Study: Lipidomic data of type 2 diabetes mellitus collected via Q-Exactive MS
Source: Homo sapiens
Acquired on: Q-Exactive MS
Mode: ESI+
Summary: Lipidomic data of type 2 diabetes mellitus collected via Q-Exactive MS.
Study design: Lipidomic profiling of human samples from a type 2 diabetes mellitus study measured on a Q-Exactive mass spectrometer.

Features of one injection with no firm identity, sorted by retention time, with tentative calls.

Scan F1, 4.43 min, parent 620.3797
**dominant [over 70%]** 405.315
**major [30 to 70%]** 433.310, 109.102 [C8H13+], 423.322, 159.116 [C12H15+], 229.195 [C17H25+], 187.148 [C14H19+], 422.342, 95.086 [C7H11+], 185.132 [C14H17+], 121.101 [C9H13+]
**minor [10 to 30%]** 119.086 [C9H11+], 161.132 [C12H17+], 147.117 [C11H15+]
ID: Ion formula probably C34H54NO9+.

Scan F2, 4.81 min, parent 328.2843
**dominant [over 70%]** 90.055 [C3H8NO2+]
**minor [10 to 30%]** 98.985, 71.086 [C5H11+]
**trace [up to 10%]** 95.086 [C7H11+], 57.071 [C4H9+], 284.294, 109.101 [C8H13+], 81.070, 69.071, 83.086, 174.992, 72.081, 116.968, 123.117
ID: [M+H]+ of C19H37NO3; a weak lead is Ala-C16:0, CCCCCCCCCCCCCCCC(=O)NC(C)C(=O)O or something close to it.
Candidates for C19H37NO3 [M+H]+, with the chance of each: Ala-C16:0, CCCCCCCCCCCCCCCC(=O)NC(C)C(=O)O (0.56); 2-[hexadecanoyl(methyl)amino]acetic acid, CCCCCCCCCCCCCCCC(=O)N(C)CC(=O)O (0.11); none of these (0.33)

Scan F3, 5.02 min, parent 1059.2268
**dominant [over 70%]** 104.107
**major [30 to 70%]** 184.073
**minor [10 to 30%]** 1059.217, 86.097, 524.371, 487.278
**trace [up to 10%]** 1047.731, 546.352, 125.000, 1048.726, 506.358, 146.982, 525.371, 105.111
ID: Small ions: 104.107 C5H14NO+, 86.097 C5H12N+. Formula: undetermined. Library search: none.

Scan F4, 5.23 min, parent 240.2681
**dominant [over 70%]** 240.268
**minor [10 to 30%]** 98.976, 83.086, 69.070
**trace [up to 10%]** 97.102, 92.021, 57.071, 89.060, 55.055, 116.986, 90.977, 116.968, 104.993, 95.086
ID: Ion formula C16H34N+; adduct and structure open.

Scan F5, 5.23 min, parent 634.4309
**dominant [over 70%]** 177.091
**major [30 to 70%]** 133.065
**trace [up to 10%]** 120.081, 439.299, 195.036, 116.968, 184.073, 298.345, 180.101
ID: Small ions: 133.065 C9H9O+, 120.081 C8H10N+. Formula: undetermined. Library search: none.

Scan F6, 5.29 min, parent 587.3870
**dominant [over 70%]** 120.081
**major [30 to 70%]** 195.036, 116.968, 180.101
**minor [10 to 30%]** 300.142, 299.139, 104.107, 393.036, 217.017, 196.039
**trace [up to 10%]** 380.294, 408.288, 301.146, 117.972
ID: Small ions: 120.081 C8H10N+, 104.107 C5H14NO+. Formula: undetermined. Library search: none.

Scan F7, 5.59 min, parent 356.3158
**dominant [over 70%]** 72.081 [C4H10N+]
**major [30 to 70%]** 118.086 [C5H12NO2+]
**minor [10 to 30%]** 69.071 [C5H9+], 338.377, 83.086 [C6H11+], 57.071 [C4H9+]
**trace [up to 10%]** 71.086 [C5H11+], 97.102 [C7H13+], 103.076 [C5H11O2+], 55.055 [C4H7+], 356.319 [precursor], 85.102 [C6H13+], 95.086 [C7H11+], 81.070 [C6H9+]
ID: Likely formula C21H41NO3 ([M+H]+, ion C21H42NO3+).
Candidates for C21H41NO3 [M+H]+, with the chance of each: N-Palmitoyl valine, CCCCCCCCCCCCCCCC(=O)NC(C(=O)O)C(C)C (0.30); 2-(hexadecanoylamino)pentanoic acid, CCCCCCCCCCCCCCCC(=O)NC(CCC)C(=O)O (0.04); none of these (0.66)

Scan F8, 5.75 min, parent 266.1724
**dominant [over 70%]** 266.172 [precursor]
**minor [10 to 30%]** 81.071 [C6H9+], 95.086 [C7H11+]
**trace [up to 10%]** 67.055 [C5H7+], 69.071 [C5H9+], 109.101 [C8H13+], 121.101 [C9H13+], 93.070 [C7H9+], 66.015
ID: Ion formula probably C13H25NNaO3+. Another ion of the same compound would help confirm this.

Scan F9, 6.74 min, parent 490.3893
**dominant [over 70%]** 100.112 [C6H14N+]
**minor [10 to 30%]** 195.036, 83.086 [C6H11+], 120.081 [C8H10N+], 211.131, 180.101
**trace [up to 10%]** 116.968, 415.319, 81.070, 235.078, 93.070, 101.116, 146.059, 92.023
ID: Likely formula C30H51NO4 ([M+H]+, ion C30H52NO4+). This scan alone may not settle the call.

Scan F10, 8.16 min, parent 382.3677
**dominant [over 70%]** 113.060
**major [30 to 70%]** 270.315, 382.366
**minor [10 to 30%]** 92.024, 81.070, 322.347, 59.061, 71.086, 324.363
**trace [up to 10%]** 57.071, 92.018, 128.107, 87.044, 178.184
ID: Neutral losses: C2H4O2 to 322.347. Small ions: 128.107 C7H14NO+, 113.060 C6H9O2+, 87.044 C4H7O2+, 81.070 C6H9+, 59.061 C2H7N2+, 57.071 C4H9+. Formula: undetermined. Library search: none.

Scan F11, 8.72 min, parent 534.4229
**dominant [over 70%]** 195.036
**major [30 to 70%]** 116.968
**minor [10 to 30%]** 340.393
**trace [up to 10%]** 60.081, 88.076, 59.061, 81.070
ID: Small ions: 88.076 C4H10NO+, 60.081 C3H10N+. Formula: undetermined. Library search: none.

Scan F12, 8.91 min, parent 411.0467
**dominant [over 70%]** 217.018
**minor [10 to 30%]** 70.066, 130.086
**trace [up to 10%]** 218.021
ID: Small ions: 70.066 C4H8N+. Candidate ion formulas, none certain: C17H11ClF3N4O3+ 0.10. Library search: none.

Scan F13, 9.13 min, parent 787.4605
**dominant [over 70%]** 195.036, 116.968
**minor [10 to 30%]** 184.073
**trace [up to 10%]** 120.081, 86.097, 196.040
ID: Small ions: 120.081 C8H10N+, 86.097 C5H12N+. Formula: undetermined. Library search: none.

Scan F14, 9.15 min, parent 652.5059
**dominant [over 70%]** 120.081 [C8H10N+]
**major [30 to 70%]** 180.102 [C10H14NO2+], 59.061 [C2H7N2+]
**minor [10 to 30%]** 592.423
**trace [up to 10%]** 89.060, 593.426, 414.336, 326.161, 60.081 [C3H10N+], 133.086
ID: Ion formula probably C40H66N3O4+.

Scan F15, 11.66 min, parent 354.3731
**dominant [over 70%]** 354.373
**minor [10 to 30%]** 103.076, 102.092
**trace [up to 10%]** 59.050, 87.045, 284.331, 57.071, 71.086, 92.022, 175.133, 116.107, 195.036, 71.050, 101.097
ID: Ion formula probably C23H48NO+. This spectrum alone may not be enough to confirm it.

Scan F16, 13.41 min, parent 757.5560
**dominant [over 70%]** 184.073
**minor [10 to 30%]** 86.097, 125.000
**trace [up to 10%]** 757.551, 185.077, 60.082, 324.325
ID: Lipid PC 34:3 (C42H78NO8P, [M+H]+); chains and positions are not fixed. What was isolated is the M+1 isotope of that ion.

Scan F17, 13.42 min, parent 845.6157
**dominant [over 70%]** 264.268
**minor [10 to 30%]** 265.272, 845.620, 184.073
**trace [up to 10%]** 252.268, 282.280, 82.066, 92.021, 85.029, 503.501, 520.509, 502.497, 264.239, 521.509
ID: Ion formula probably C46H86NO12+. What was isolated is the M+1 isotope of that ion.

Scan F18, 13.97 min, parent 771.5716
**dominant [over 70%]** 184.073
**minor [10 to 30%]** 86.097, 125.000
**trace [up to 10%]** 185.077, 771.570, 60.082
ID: Ion formula probably C43H81NO8P+. What was isolated is the M+1 isotope of that ion.

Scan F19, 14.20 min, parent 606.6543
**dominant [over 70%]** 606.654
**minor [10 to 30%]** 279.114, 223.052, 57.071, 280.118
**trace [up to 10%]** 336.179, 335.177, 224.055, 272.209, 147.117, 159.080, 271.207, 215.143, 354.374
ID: Small ions: 147.117 C11H15+. Formula: undetermined. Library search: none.

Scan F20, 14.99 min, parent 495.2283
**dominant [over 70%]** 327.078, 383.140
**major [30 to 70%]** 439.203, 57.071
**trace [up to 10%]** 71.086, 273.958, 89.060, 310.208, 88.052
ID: Small ions: 89.060 C4H9O2+, 71.086 C5H11+. Candidate ion formulas, none certain: C31H31N2O4+ 0.22. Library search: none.

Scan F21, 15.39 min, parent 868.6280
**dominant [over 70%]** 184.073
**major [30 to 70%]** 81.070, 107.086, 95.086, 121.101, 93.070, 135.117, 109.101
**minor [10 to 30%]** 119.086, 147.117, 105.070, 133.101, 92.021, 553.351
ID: Small ions: 135.117 C10H15+, 133.101 C10H13+, 121.101 C9H13+, 119.086 C9H11+, 109.101 C8H13+, 107.086 C8H11+, 105.070 C8H9+, 95.086 C7H11+, 93.070 C7H9+, 81.070 C6H9+. Formula: undetermined. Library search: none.

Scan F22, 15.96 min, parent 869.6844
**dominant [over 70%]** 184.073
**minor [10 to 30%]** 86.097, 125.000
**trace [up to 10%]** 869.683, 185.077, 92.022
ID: Likely the lipid PC 42:3 (C50H94NO8P, [M+H]+). What was isolated is the M+1 isotope of that ion.

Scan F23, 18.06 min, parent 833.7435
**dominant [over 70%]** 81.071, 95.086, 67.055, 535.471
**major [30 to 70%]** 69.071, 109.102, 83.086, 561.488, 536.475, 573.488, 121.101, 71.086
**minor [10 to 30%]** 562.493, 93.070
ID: Ion formula probably C52H98NO6+.

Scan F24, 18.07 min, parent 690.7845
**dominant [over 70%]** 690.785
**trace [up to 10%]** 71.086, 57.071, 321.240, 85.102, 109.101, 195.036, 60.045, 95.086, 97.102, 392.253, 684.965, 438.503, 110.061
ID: Ion formula probably C48H100N+.

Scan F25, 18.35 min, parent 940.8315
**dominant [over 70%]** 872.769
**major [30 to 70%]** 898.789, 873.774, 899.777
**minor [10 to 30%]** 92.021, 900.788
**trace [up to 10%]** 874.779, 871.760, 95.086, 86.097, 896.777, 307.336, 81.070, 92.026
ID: Ion formula C60H110NO6+; adduct and structure open.

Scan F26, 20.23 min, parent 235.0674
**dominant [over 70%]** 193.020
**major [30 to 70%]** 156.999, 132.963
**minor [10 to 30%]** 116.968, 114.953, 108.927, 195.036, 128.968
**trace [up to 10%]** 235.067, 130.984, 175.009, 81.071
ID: Neutral losses: C3H6 to 193.020. Formula: undetermined. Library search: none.

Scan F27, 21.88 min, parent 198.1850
**dominant [over 70%]** 74.097 [C4H12N+]
**major [30 to 70%]** 100.076 [C5H10NO+ (C7H14 lost)]
**minor [10 to 30%]** 98.097 [C6H12N+], 98.976, 116.986
**trace [up to 10%]** 83.086 [C6H11+], 72.045 [C3H6NO+], 156.138, 134.996, 182.064, 117.022, 70.066
ID: Likely formula C12H23NO ([M+H]+, ion C12H24NO+).

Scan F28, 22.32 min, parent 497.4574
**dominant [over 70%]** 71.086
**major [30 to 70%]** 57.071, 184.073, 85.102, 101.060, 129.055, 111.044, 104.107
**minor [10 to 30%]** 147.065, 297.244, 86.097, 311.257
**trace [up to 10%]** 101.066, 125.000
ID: Small ions: 129.055 C6H9O3+, 111.044 C6H7O2+, 104.107 C5H14NO+, 101.060 C5H9O2+, 86.097 C5H12N+, 85.102 C6H13+, 71.086 C5H11+. Formula: undetermined. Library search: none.

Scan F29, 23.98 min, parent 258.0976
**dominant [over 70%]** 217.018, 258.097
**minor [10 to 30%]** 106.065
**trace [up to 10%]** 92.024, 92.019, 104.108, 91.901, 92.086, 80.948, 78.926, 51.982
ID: Small ions: 106.065 C7H8N+, 92.024 C4H2N3+. Formula: undetermined. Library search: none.
